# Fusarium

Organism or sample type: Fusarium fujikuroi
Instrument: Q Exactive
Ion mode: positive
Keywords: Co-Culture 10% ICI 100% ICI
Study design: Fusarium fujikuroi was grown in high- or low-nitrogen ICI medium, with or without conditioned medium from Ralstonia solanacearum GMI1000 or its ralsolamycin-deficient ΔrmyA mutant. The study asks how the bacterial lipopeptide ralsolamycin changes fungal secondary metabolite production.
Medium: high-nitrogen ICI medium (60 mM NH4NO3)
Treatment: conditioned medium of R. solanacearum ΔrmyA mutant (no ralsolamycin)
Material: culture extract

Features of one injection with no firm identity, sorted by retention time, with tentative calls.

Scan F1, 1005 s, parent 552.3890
* 57.071;40 = C4H9+
* 59.050;13 = C3H7O+
* 69.071;10 = C5H9+
* 71.087;50 = C5H11+
* 73.066;19 = C4H9O+
* 83.086;12 = C6H11+
* 85.102;37 = C6H13+
* 86.061;9
* 87.045;13 = C4H7O2+
* 89.061;100
* 95.087;8 = C7H11+
* 100.113;17
* 105.070;24 = C8H9+
* 109.102;10 = C8H13+
* 115.076;10 = C6H11O2+
* 133.086;11
* 135.118;10 = C10H15+
* 143.070;33
* 161.132;10
* 177.113;10
* 215.179;14 = C16H23+
* 221.153;8 = C14H21O2+
* 227.200;12 = C14H27O2+
* 243.211;7 = C18H27+
* 282.279;33 = C18H36NO+
* 283.283;8
* 296.258;17 = C18H34NO2+
* 313.284;9
* 321.259;18
* 339.269;37
* 340.271;8
* 357.279;98 = C24H37O2+
* 358.283;28
* 429.337;49 = C28H45O3+
* 430.340;13
* 550.626;10
Best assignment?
Tentative composition C31H54NO7+.

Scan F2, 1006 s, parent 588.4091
* 57.071;3
* 71.087;9 = C5H11+
* 85.102;5 = C6H13+
* 87.045;100 = C4H7O2+
* 88.048;5
* 89.061;5
* 121.065;4
* 146.118;3
* 165.091;4
* 247.206;6 = C17H27O+
* 291.232;6 = C19H31O2+
* 339.269;3
What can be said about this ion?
[M+NH4]+ of C31H54O9; best candidate, uncertain: CCCCCCCCCc1ccc(OCCOCCOCCOCCOCCOCCOCCOC(C)=O)cc1. Likely class: Phenol ethers.
Possible structures for C31H54O9 [M+NH4]+ (probability): CCCCCCCCCc1ccc(OCCOCCOCCOCCOCCOCCOCCOC(C)=O)cc1, p=67%; other, p=33%

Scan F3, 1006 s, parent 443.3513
* 57.071;22 = C4H9+
* 69.071;13 = C5H9+
* 71.087;77 = C5H11+
* 73.029;100 = C3H5O2+
* 81.071;18 = C6H9+
* 85.102;34 = C6H13+
* 87.045;17 = C4H7O2+
* 89.061;71
* 95.086;21 = C7H11+
* 100.113;27
* 101.060;22 = C5H9O2+
* 107.050;25 = C7H7O+
* 107.086;15 = C8H11+
* 109.102;14 = C8H13+
* 119.086;12 = C9H11+
* 121.065;40 = C8H9O+
* 121.102;12 = C9H13+
* 133.086;42
* 135.118;14 = C10H15+
* 149.133;14 = C11H17+
* 159.117;11 = C12H15+
* 161.133;13 = C12H17+
* 165.092;34 = C10H13O2+
* 199.149;11 = C15H19+
* 209.133;11 = C16H17+
* 211.149;16 = C16H19+
* 213.164;16 = C16H21+
* 227.143;12 = C16H19O+
* 227.179;12 = C17H23+
* 249.222;13 = C17H29O+
* 271.154;27
* 319.241;18
* 337.251;32
* 355.262;18
* 425.342;60 = C29H45O2+
* 426.346;20
Which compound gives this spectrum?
[M+H-2H2O]+ of C29H50O5; a weak lead is CC(C)C(C)OC(=O)CCC(C)C1CCC2C3C(O)CC4CC(O)CCC4(C)C3CC(O)C12C or something close to it.
Possible structures for C29H50O5 [M+H-2H2O]+ (probability): CC(C)C(C)OC(=O)CCC(C)C1CCC2C3C(O)CC4CC(O)CCC4(C)C3CC(O)C12C, p=23%; CCCCCOC(=O)CCC(C)C1CCC2C3C(O)CC4CC(O)CCC4(C)C3CC(O)C12C, p=16%; other, p=61%

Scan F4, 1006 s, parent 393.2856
* 71.087;3
* 149.024;14 = C8H5O3+
* 376.259;100 = C21H34N3O3+
* 377.263;27
Annotation?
Tentative composition C21H37N4O3+.
Possible structures for C21H33N3O3 [M+NH4]+ (probability): CC(C)(C)C(=O)Nc1cc(NC(=O)C(C)(C)C)cc(NC(=O)C(C)(C)C)c1, p=25%; other, p=75%

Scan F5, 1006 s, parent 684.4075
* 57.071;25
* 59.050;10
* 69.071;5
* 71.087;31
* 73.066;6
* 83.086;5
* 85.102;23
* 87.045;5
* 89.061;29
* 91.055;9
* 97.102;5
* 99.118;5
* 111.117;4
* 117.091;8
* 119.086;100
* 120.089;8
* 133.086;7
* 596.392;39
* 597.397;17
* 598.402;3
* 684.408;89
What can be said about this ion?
By mass alone: 119.086 C9H11+, 97.102 C7H13+, 91.055 C7H7+, 89.061 C4H9O2+, 87.045 C4H7O2+, 85.102 C6H13+, 83.086 C6H11+, 73.066 C4H9O+, 71.087 C5H11+, 59.050 C3H7O+, 57.071 C4H9+.

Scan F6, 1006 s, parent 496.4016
* 57.071;15 = C4H9+
* 59.050;9 = C3H7O+
* 71.087;28 = C5H11+
* 73.029;7 = C3H5O2+
* 85.102;18 = C6H13+
* 87.045;15 = C4H7O2+
* 89.061;30
* 90.092;30
* 101.060;7 = C5H9O2+
* 119.086;5 = C9H11+
* 133.086;7
* 159.118;5 = C12H15+
* 213.164;8 = C16H21+
* 227.144;7 = C16H19O+
* 227.201;7 = C14H27O2+
* 280.869;6
* 285.814;6
* 318.792;26
* 319.242;13
* 319.797;9
* 325.810;6
* 336.803;43
* 337.252;25
* 337.807;10
* 338.255;7
* 355.263;5
* 363.790;15
* 381.800;22
* 408.788;14
* 415.806;7
* 425.341;100 = C29H45O2+
* 426.344;37
* 426.798;29
* 441.336;9
* 442.340;8
* 443.351;12 = C29H47O3+
Best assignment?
Tentative composition C29H54NO5+.

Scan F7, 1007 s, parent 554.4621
* 57.071;35 = C4H9+
* 59.050;13 = C3H7O+
* 69.071;7 = C5H9+
* 71.087;44 = C5H11+
* 73.066;15 = C4H9O+
* 83.086;5 = C6H11+
* 84.082;5
* 85.102;36 = C6H13+
* 87.045;47 = C4H7O2+
* 87.081;4 = C5H11O+
* 89.061;100
* 90.064;5
* 95.086;5 = C7H11+
* 97.102;7 = C7H13+
* 99.118;5 = C7H15+
* 100.113;11
* 105.070;7 = C8H9+
* 115.076;5 = C6H11O2+
* 117.091;8 = C6H13O2+
* 123.117;4 = C9H15+
* 131.107;6 = C7H15O2+
* 133.086;17
* 143.071;5
* 177.112;11
* 211.112;4
* 227.200;6 = C14H27O2+
* 339.269;4
* 357.278;10
* 358.282;12
* 376.260;8
* 430.340;4
* 467.313;4
Identity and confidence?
[M+NH4]+ of C29H60O8; a weak lead is CCCCCCCCCCCCCCCOCCOCCOCCOCCOCCOCCOCCO or something close to it. Likely class: Organooxygen compounds.
Possible structures for C29H60O8 [M+NH4]+ (probability): CCCCCCCCCCCCOCC(C)OCC(C)OCC(C)OCCOCCOCCOCCO, p=19%; CCCCCCCCCCCCCOCC(C)OCC(C)OCCOCCOCCOCCOCCO, p=5%; CCCCCCCCCCCCOCCOCCOCCOCCOCCOCCOCCOC(C)C, p=5%; CCCCCCCCCCCCCCCOCCOCCOCCOCCOCCOCCOCCO, p=4%; other, p=67%

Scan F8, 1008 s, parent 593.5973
* 73.029;6 = C3H5O2+
* 89.061;6
* 186.222;4
* 309.327;21 = C20H41N2+
* 310.310;100 = C20H40NO+
* 311.314;22
* 327.337;22 = C20H43N2O+
* 328.340;5
Which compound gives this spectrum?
Likely CCCCCCCCCCCCCCCCCC(=O)NCCNC(=O)CCCCCCCCCCCCCCCCC or a close isomer (C38H76N2O2, [M+H]+). Likely class: Fatty Acyls.
Possible structures for C38H76N2O2 [M+H]+ (probability): CCCCCCCCCCCCCCCCCC(=O)NCCNC(=O)CCCCCCCCCCCCCCCCC, p=74%; other, p=26%

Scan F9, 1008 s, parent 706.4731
* 57.071;18 = C4H9+
* 59.050;10 = C3H7O+
* 67.055;5 = C5H7+
* 69.071;9 = C5H9+
* 71.087;31 = C5H11+
* 73.029;100 = C3H5O2+
* 81.071;11 = C6H9+
* 83.086;10 = C6H11+
* 85.102;23 = C6H13+
* 87.045;13 = C4H7O2+
* 89.061;35 = C4H9O2+
* 95.086;10 = C7H11+
* 97.102;7 = C7H13+
* 100.113;12
* 109.102;9 = C8H13+
* 115.039;8 = C5H7O3+
* 115.076;6 = C6H11O2+
* 117.055;6 = C5H9O3+
* 119.086;18 = C9H11+
* 121.065;11 = C8H9O+
* 123.117;6 = C9H15+
* 133.087;17 = C6H13O3+
* 135.117;6 = C10H15+
* 143.071;34
* 147.081;6 = C10H11O+
* 165.091;6 = C10H13O2+
* 247.206;15 = C17H27O+
* 291.232;17 = C19H31O2+
* 309.278;14 = C20H37O2+
* 313.274;22 = C19H37O3+
* 314.277;8
* 335.237;18 = C24H31O+
* 337.252;7 = C24H33O+
* 353.248;24 = C24H33O2+
* 495.316;5 = C24H47O10+
* 513.322;27
What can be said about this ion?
Ion C36H68NO12+, likely [M+NH4]+ of C36H64O12; structure open. A better scan would help confirm this.
Possible structures for C36H64O12 [M+NH4]+ (probability): CCCCCCCCCc1ccc(OCCOCCOCCOCCOCCOCCOCCOCCOCCOCCOC=O)cc1 (in silico), p=12%; CCCCCCCCCc1ccc(OCCOCCOCCOCCOCCOCCOCCOCCOCCOCC(=O)OC)cc1, p=6%; CCCCCCCCCc1ccc(OCCOCCOCCOCCOCCOCCOCCOCCOCCOCCC(=O)O)cc1, p=6%; other, p=76%

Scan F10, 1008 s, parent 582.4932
* 57.071;31 = C4H9+
* 59.050;21 = C3H7O+
* 69.071;8 = C5H9+
* 71.087;43 = C5H11+
* 73.029;9 = C3H5O2+
* 73.066;12 = C4H9O+
* 83.086;6 = C6H11+
* 85.102;35 = C6H13+
* 87.045;27 = C4H7O2+
* 89.061;100
* 97.102;7 = C7H13+
* 99.118;7 = C7H15+
* 100.113;13
* 105.070;5 = C8H9+
* 115.076;6 = C6H11O2+
* 117.092;10 = C6H13O2+
* 119.086;8 = C9H11+
* 131.107;7 = C7H15O2+
* 133.087;14
* 177.112;6
* 186.222;4 = C12H28N+
* 227.202;4
* 281.295;16
* 282.279;49 = C18H36NO+
* 283.284;10
* 299.307;27
* 300.309;6
* 314.343;10 = C20H44NO+
* 449.134;5
Best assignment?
Tentative composition C31H68NO8+. Likely class: Organooxygen compounds.

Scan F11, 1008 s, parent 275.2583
* 57.071;68 = C4H9+
* 59.050;35 = C3H7O+
* 71.087;79 = C5H11+
* 73.066;9 = C4H9O+
* 85.102;53 = C6H13+
* 89.061;100
* 90.064;4
* 97.065;20 = C6H9O+
* 105.071;4
* 107.071;44 = C4H11O3+
* 113.060;4
* 157.050;30
* 232.170;25
What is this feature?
Likely 2-(2-dodecoxyethoxy)ethanol, CCCCCCCCCCCCOCCOCCO or a close isomer (C16H34O3, [M+H]+). Likely class: Organooxygen compounds.
Possible structures for C16H34O3 [M+H]+ (probability): 2-(2-dodecoxyethoxy)ethanol, CCCCCCCCCCCCOCCOCCO, p=75%; other, p=25%

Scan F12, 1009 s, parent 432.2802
* 57.071;9 = C4H9+
* 59.050;4 = C3H7O+
* 69.071;6 = C5H9+
* 71.087;8 = C5H11+
* 73.066;4
* 83.086;5 = C6H11+
* 85.102;6 = C6H13+
* 87.045;7 = C4H7O2+
* 89.061;100 = C4H9O2+
* 90.064;4
* 95.087;6 = C7H11+
* 101.060;4 = C5H9O2+
* 105.070;15 = C8H9+
* 109.102;4 = C8H13+
* 115.076;4
* 123.045;5 = C7H7O2+
* 133.086;58 = C6H13O3+
* 134.089;5
* 143.071;7
* 149.024;4
* 177.112;15 = C8H17O4+
* 311.294;5
Identity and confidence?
Tentative composition C18H42NO10+.

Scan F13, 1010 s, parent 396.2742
* 57.071;25 = C4H9+
* 69.071;5 = C5H9+
* 71.087;52 = C5H11+
* 73.029;13 = C3H5O2+
* 83.086;4 = C6H11+
* 85.102;34 = C6H13+
* 87.045;8 = C4H7O2+
* 89.061;11
* 95.086;6 = C7H11+
* 100.113;4
* 109.102;5 = C8H13+
* 115.039;5 = C5H7O3+
* 121.065;14 = C8H9O+
* 121.102;5 = C9H13+
* 133.086;4
* 165.091;12 = C10H13O2+
* 193.086;4
* 227.129;3
* 377.263;100
* 378.265;31
* 379.268;4
Best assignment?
Ion C22H38NO5+, likely [M+NH4]+ of C22H34O5; structure open.

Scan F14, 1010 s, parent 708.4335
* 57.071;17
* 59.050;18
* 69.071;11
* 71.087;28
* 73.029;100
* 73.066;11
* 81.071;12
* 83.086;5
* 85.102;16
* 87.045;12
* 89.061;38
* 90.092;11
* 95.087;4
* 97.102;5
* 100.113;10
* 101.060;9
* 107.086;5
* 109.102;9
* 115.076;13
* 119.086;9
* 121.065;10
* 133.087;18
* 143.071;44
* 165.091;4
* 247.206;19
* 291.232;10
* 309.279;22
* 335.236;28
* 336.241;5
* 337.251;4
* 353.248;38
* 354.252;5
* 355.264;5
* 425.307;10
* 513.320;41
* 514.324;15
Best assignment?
By mass alone: 133.087 C6H13O3+, 119.086 C9H11+, 109.102 C8H13+, 100.113 C6H14N+, 90.092 C4H12NO+, 89.061 C4H9O2+, 87.045 C4H7O2+, 85.102 C6H13+, 81.071 C6H9+, 73.066 C4H9O+, 73.029 C3H5O2+, 71.087 C5H11+, 69.071 C5H9+, 59.050 C3H7O+, 57.071 C4H9+. Tentative formulas, best first: C38H62NO11+ (score 0.15, explains 100%).

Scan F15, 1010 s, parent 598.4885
* 57.071;54 = C4H9+
* 59.050;22 = C3H7O+
* 60.057;3
* 67.055;3
* 69.071;5 = C5H9+
* 71.087;68 = C5H11+
* 73.030;3
* 73.066;14 = C4H9O+
* 81.071;8 = C6H9+
* 83.086;12 = C6H11+
* 85.102;50 = C6H13+
* 87.045;17 = C4H7O2+
* 87.081;8 = C5H11O+
* 89.061;100
* 90.092;9
* 95.087;11 = C7H11+
* 97.102;13 = C7H13+
* 99.118;11 = C7H15+
* 100.113;12
* 101.061;3
* 103.076;4
* 105.071;21 = C8H9+
* 109.102;13 = C8H13+
* 111.117;4
* 113.133;5 = C8H17+
* 115.076;5 = C6H11O2+
* 117.091;18 = C6H13O2+
* 119.086;7 = C9H11+
* 121.065;12 = C8H9O+
* 130.159;4
* 133.087;23
* 177.112;4
* 337.276;4
* 459.327;14
* 491.373;5
* 511.337;7
Which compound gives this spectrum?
[M+NH4]+ of C31H64O9; a weak lead is CCCCCCCCCCCCCCCOCCOCCOCCOCCOCCOCCOCCOCCO or something close to it. Likely class: Organooxygen compounds.
Possible structures for C31H64O9 [M+NH4]+ (probability): CCCCCCCCCCCCOCC(C)OCC(C)OCC(C)OCCOCCOCCOCCOCCO, p=20%; CCCCCCCCCCCCCCCOCCOCCOCCOCCOCCOCCOCCOCCO, p=12%; CCCCCCCCCCCCCOCC(C)OCC(C)OCCOCCOCCOCCOCCOCCO, p=6%; other, p=62%

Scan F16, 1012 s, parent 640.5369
* 57.035;3
* 57.071;30 = C4H9+
* 59.050;24 = C3H7O+
* 69.071;5 = C5H9+
* 71.087;44 = C5H11+
* 73.066;12 = C4H9O+
* 83.087;4 = C6H11+
* 85.102;35 = C6H13+
* 87.045;16 = C4H7O2+
* 89.061;100
* 90.064;4
* 97.102;5 = C7H13+
* 99.118;5 = C7H15+
* 100.113;4
* 105.070;8 = C8H9+
* 111.117;4 = C8H15+
* 117.091;9 = C6H13O2+
* 131.107;10 = C7H15O2+
* 133.087;6
* 143.071;23
* 144.074;5
* 147.102;3
* 177.112;5
* 335.237;9
* 336.241;10 = C16H34NO6+
* 337.248;3
* 353.247;10
* 354.251;11 = C16H36NO7+
* 376.260;5
* 459.324;5
* 496.314;5
* 513.319;3
* 514.324;6
Which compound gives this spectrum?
Ion C34H74NO9+, likely [M+NH4]+ of C34H70O9; structure open. Likely class: Organooxygen compounds.
Possible structures for C34H70O9 [M+NH4]+ (probability): CCCCCCCCCCCCCCCCCCOCCOCCOCCOCCOCCOCCOCCOCCO, p=7%; CCCCCCCCCCCCCOCC(C)OCC(C)OCC(C)OCC(C)OCC(C)OCCOCCOCCO, p=5%; CCCCCCCCCCCCCCOCC(C)OCC(C)OCC(C)OCC(C)OCCOCCOCCOCCO, p=4%; CCCCCCCCCCCCOCC(C)OCC(C)OCC(C)OCC(C)OCC(C)OCC(C)OCCOCCO, p=4%; other, p=80%
